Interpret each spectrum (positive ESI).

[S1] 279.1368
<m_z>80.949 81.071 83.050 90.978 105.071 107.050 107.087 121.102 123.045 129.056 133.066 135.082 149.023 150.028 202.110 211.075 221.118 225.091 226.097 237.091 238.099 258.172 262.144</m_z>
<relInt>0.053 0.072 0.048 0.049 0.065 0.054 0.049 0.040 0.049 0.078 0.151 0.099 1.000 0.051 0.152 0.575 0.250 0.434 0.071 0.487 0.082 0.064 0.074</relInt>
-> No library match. Tentative formulas, best first: C11H23N2O4S+ (score 0.09, explains 52%). Mass differences fit C3H6 to 237.091, C5H8 to 211.075. Observed at 3.1 min.

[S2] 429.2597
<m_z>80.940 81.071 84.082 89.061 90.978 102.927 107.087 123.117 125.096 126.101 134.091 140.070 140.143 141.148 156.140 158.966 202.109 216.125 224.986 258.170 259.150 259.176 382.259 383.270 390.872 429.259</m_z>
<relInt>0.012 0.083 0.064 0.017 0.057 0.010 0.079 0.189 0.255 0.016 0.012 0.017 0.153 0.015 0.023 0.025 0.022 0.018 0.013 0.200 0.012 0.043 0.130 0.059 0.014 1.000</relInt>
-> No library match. Formula: undetermined. Fragments with one fitting formula: 140.143 C9H18N+, 125.096 C8H13O+, 123.117 C9H15+, 81.071 C6H9+. Observed at 3.1 min.

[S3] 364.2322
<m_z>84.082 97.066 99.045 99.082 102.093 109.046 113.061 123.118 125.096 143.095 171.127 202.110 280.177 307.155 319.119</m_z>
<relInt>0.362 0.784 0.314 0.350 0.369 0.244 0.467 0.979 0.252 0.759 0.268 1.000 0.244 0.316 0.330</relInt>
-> Best ion formula, uncertain: C17H34NO7+. A better scan would help confirm this. Observed at 3.1 min.

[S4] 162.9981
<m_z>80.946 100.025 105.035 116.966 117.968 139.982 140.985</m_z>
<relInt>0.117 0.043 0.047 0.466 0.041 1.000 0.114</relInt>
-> Likely inorganic or metal-containing ion. Estimated probability 0.80. Observed at 3.0 min.

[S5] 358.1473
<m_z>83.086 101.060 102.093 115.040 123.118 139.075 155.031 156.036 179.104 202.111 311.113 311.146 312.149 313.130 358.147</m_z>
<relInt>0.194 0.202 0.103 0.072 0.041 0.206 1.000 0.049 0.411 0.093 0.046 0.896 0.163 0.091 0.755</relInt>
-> Best ion formula, uncertain: C14H25NNaO8+. This ion alone may not settle the call. Estimated probability 0.65. Observed at 3.1 min.
Fragment ions: 358.147: C14H25NNaO8+ precursor; 179.104: C9H16NaO2+; 155.031: C5H8NaO4+; 139.075: C8H11O2+; 123.118: C9H15+; 115.040: C5H7O3+; 101.060: C5H9O2+; 83.086: C6H11+

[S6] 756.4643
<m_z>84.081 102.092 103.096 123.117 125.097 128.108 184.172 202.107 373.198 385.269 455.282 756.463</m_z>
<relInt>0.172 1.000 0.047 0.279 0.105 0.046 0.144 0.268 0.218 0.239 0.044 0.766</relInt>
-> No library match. Formula: undetermined. Fragments with one fitting formula: 123.117 C9H15+, 102.092 C5H12NO+, 84.081 C5H10N+. Observed at 3.0 min.

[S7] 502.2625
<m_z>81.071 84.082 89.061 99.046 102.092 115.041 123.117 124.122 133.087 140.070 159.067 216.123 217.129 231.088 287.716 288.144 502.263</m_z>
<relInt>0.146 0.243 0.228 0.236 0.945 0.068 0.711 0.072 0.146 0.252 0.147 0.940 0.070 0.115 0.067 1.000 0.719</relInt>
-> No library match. Formula: undetermined. Fragments with one fitting formula: 159.067 C8H7N4+, 123.117 C9H15+, 102.092 C5H12NO+. Observed at 3.1 min.

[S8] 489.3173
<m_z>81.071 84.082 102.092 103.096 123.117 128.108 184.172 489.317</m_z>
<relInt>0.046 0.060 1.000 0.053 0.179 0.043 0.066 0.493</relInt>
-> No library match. Tentative formulas, best first: C24H45N2O8+ (score 0.17, explains 41%). Fragments with one fitting formula: 123.117 C9H15+, 102.092 C5H12NO+. Observed at 3.0 min.

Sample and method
Listed for the study as a whole: Homo sapiens, environmental samples
Instrument: Orbitrap (Q-Exactive)
Preparation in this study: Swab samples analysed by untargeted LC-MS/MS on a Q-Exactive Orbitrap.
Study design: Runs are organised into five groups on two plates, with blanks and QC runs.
Material: swab
